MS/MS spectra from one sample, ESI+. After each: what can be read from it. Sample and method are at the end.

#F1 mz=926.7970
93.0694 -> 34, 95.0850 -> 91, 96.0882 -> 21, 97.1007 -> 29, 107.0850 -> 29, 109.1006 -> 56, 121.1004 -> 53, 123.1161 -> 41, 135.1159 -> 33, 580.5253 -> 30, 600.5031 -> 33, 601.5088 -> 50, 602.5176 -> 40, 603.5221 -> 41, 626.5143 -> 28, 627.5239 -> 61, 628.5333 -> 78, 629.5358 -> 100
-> Best ion formula, uncertain: C59H106NO6+. The selected precursor is its M+2 isotope peak. tR 69.6 min.

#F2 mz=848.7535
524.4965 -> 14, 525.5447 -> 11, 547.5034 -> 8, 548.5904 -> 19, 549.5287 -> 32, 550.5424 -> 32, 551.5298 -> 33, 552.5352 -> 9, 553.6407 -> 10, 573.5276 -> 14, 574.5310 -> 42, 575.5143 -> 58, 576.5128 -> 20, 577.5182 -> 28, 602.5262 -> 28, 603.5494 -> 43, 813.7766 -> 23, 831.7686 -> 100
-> Best ion formula, uncertain: C53H100NO6+. The selected precursor is its M+2 isotope peak. tR 69.4 min.

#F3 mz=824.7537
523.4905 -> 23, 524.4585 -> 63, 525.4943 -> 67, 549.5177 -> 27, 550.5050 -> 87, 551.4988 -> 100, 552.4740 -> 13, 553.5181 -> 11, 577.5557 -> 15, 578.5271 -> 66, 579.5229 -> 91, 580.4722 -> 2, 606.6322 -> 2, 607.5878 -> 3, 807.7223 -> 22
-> Best ion formula, uncertain: C51H100NO6+. The selected precursor is its M+2 isotope peak. tR 69.8 min.

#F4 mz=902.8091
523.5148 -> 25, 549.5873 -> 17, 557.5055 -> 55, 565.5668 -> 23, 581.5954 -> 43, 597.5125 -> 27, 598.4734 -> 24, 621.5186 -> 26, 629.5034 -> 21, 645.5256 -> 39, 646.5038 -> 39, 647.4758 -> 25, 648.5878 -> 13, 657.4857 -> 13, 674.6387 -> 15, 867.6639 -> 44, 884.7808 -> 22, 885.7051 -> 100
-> Best ion formula, uncertain: C57H108NO6+. tR 69.2 min.

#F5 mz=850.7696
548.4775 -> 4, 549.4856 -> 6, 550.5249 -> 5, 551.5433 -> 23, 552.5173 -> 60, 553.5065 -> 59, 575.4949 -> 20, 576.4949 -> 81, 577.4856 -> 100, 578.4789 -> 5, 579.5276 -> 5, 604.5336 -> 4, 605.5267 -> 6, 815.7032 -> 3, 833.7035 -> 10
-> The ion is C53H102NO6+. The selected precursor is its M+2 isotope peak. tR 70.3 min.

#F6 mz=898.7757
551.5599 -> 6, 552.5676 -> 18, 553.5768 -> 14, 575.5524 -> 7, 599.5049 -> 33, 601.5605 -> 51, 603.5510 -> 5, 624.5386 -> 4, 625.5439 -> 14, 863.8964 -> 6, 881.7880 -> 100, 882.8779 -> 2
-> Best ion formula, uncertain: C57H104NO6+. A better scan would help confirm this. tR 69.6 min.

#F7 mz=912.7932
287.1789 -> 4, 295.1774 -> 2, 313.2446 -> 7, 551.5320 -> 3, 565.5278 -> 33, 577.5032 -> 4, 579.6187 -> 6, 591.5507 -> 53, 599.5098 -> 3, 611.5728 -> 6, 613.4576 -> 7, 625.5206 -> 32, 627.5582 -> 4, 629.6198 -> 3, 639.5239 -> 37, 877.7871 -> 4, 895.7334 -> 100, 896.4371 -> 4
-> The ion is C58H106NO6+. tR 70.3 min.

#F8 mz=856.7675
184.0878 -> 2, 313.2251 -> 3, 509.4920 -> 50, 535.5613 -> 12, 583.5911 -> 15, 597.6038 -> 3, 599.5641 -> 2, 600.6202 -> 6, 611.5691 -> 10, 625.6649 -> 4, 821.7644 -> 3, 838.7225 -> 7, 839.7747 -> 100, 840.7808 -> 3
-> Best ion formula, uncertain: C55H102NO5+. A better scan would help confirm this. tR 70.4 min.

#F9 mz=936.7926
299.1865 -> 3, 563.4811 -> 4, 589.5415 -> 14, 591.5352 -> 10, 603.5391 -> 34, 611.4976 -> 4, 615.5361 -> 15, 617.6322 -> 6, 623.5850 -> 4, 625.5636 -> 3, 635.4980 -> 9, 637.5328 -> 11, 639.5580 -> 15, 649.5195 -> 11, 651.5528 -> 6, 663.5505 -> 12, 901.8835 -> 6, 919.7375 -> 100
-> Best ion formula, uncertain: C60H106NO6+. tR 69.8 min.

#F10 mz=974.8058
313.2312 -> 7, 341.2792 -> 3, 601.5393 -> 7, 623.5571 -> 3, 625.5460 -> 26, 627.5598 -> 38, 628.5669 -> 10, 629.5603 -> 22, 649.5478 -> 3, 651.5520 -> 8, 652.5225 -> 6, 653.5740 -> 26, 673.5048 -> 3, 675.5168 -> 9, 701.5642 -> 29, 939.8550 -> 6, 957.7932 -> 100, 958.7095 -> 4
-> Best ion formula, uncertain: C63H108NO6+. tR 69.7 min.

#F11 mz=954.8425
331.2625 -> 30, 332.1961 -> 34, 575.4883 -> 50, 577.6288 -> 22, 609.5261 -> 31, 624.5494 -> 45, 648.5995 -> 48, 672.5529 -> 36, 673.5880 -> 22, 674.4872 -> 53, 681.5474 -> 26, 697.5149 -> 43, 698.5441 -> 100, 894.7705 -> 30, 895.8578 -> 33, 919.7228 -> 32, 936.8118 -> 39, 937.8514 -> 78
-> Best ion formula, uncertain: C61H112NO6+. tR 69.6 min.

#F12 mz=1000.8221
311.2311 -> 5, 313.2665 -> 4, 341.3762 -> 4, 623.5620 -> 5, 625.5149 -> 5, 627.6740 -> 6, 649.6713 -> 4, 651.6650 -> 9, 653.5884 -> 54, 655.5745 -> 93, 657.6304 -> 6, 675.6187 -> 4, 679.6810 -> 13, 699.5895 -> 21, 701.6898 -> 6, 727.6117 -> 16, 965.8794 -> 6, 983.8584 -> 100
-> Best ion formula, uncertain: C65H110NO6+. tR 70.0 min.

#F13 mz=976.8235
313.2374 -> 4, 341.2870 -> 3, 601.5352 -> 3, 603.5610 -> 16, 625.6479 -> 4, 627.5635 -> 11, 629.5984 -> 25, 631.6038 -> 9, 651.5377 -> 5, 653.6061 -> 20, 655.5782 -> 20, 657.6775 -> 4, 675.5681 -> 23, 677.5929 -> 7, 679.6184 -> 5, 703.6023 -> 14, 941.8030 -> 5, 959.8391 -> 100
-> The ion is C63H110NO6+. tR 70.4 min.

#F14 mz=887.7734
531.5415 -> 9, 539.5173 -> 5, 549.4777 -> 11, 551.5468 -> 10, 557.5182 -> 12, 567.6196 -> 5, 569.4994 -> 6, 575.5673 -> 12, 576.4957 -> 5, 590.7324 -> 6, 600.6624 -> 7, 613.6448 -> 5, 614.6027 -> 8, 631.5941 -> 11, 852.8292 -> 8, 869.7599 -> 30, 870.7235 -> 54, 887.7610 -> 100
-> Best ion formula, uncertain: C55H103N2O6+. Another ion of the same compound would help confirm this. tR 69.4 min.

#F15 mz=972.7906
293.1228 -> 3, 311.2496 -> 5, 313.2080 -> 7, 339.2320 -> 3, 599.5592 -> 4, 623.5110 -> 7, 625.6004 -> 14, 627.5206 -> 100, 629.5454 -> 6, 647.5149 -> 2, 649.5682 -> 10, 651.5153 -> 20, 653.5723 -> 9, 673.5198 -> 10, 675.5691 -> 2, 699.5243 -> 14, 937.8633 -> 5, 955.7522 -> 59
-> The ion is C63H106NO6+. tR 69.3 min.

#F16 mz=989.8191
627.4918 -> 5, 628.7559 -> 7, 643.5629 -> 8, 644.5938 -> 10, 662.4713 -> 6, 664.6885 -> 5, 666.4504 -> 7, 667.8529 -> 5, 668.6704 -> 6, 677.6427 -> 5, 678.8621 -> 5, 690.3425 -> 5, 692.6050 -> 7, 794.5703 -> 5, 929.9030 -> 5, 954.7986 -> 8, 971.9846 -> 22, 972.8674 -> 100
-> Best ion formula, uncertain: C63H109N2O6+. Another ion of the same compound would help confirm this. Much of the strong signal is not assigned to this ion. tR 69.8 min.

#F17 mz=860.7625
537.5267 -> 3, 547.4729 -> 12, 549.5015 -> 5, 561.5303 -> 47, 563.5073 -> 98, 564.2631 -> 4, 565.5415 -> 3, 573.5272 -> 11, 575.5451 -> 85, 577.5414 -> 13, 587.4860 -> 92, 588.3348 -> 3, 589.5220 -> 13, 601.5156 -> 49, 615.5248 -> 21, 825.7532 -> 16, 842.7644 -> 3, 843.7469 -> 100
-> Best ion formula, uncertain: C54H102NO6+. tR 69.7 min.

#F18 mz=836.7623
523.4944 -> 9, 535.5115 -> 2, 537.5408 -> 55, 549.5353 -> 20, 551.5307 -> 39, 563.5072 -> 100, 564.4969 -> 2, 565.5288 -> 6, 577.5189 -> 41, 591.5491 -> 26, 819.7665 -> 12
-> The ion is C52H102NO6+. tR 70.3 min.

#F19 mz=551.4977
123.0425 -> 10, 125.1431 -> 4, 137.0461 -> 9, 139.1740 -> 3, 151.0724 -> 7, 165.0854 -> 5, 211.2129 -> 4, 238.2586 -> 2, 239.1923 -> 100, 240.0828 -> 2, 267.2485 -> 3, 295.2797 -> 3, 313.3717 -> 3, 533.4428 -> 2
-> The ion is C35H67O4+. A better scan would help confirm this. tR 70.1 min.

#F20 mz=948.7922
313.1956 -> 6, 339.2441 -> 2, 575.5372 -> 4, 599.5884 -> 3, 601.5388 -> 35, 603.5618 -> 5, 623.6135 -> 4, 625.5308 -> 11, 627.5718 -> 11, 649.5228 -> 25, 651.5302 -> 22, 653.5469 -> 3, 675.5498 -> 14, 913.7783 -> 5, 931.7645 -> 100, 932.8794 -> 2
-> Best ion formula, uncertain: C61H106NO6+. A better scan would help confirm this. tR 69.4 min.

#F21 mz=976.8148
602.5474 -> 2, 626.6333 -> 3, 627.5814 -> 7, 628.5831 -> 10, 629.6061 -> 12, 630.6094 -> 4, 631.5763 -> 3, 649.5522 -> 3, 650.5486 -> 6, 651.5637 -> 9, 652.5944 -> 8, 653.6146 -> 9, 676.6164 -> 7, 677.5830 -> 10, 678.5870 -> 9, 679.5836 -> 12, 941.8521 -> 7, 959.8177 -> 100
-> Best ion formula, uncertain: C63H108NO6+. The selected precursor is its M+2 isotope peak. tR 69.5 min.

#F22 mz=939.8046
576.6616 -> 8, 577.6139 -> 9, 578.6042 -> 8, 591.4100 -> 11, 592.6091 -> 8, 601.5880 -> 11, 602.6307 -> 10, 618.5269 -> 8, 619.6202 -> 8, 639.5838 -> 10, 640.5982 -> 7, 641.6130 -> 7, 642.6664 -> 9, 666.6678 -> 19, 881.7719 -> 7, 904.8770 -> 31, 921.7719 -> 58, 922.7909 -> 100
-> Best ion formula, uncertain: C59H107N2O6+. Another ion of the same compound would help confirm this. tR 69.5 min.

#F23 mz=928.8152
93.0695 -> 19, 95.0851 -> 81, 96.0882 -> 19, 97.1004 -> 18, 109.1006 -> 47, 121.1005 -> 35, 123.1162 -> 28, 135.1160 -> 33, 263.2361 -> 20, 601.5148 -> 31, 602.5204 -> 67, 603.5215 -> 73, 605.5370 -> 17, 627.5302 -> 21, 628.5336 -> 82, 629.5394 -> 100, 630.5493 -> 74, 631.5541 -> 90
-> Fragments with one fitting formula: 135.1160 C10H15+, 123.1162 C9H15+, 121.1005 C9H13+, 109.1006 C8H13+, 97.1004 C7H13+, 95.0851 C7H11+, 93.0695 C7H9+. Formula: undetermined. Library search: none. tR 70.3 min.

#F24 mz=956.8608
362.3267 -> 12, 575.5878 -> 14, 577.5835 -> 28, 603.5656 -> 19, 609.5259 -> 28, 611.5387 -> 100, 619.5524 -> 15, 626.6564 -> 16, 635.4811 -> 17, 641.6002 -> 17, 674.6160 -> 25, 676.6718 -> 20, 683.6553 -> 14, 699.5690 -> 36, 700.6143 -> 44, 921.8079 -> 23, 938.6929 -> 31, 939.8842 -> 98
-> Best ion formula, uncertain: C61H114NO6+. A better scan would help confirm this. tR 70.1 min.

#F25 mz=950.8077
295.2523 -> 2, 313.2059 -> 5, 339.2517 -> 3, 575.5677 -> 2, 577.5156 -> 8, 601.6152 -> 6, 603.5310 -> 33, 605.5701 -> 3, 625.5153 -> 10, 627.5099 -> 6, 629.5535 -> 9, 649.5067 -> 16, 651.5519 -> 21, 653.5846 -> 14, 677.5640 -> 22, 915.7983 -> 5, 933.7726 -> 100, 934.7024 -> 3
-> Best ion formula, uncertain: C61H108NO6+. tR 70.1 min.

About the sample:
Organism: Mus musculus
Preparation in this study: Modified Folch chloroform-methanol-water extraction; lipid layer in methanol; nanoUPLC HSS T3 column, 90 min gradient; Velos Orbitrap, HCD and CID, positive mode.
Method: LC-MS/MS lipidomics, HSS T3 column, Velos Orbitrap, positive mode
Strain: C57BL/6J
Material: lung
Dataset: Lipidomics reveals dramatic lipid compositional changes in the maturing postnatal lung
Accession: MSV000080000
